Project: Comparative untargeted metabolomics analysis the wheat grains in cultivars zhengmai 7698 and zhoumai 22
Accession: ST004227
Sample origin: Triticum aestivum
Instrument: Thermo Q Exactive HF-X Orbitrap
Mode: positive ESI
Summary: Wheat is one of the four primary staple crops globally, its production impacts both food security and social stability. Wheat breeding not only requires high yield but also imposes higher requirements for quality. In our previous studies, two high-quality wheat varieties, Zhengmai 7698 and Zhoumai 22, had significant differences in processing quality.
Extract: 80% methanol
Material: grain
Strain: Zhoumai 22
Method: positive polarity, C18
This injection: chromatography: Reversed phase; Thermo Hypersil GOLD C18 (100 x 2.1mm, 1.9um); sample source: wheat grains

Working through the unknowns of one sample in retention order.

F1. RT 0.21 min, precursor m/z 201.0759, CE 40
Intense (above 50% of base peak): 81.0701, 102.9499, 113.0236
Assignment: Best ion formula, uncertain: C9H13O5+. Estimated probability 0.84. The spectrum may be mixed.
Fragment ions: 81.0701: C6H9+; 113.0236: C5H5O3+ (loss of C4H8O2)

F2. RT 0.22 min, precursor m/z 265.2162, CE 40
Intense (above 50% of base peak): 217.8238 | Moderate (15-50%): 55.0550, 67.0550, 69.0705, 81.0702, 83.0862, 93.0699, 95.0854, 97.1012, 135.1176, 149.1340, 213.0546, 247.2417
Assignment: Ion formula C17H29O2+; adduct and structure open. Estimated probability 0.93. The spectrum may be mixed.
Ranked candidates for C17H28O2 [M+H]+: 0.19 3,7,11-Trimethyl-2,6,10-dodecatrienyl acetate, CC(=O)OCC=C(C)CCC=C(C)CCC=C(C)C; 0.03 Nerolidyl acetate, C=CC(C)(CCC=C(C)CCC=C(C)C)OC(C)=O; 0.78 something else
Fragment ions: 55.0550: C4H7+; 67.0550: C5H7+; 69.0705: C5H9+; 81.0702: C6H9+; 83.0862: C6H11+; 93.0699: C7H9+; 95.0854: C7H11+; 97.1012: C7H13+; 135.1176: C10H15+

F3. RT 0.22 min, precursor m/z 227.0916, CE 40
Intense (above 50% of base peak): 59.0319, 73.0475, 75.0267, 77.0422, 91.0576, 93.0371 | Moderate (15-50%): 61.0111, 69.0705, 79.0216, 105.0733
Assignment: Best ion formula, uncertain: C11H15O5+. This ion alone may not settle the call. Much of the strong signal is not assigned to this ion. The spectrum may be mixed.
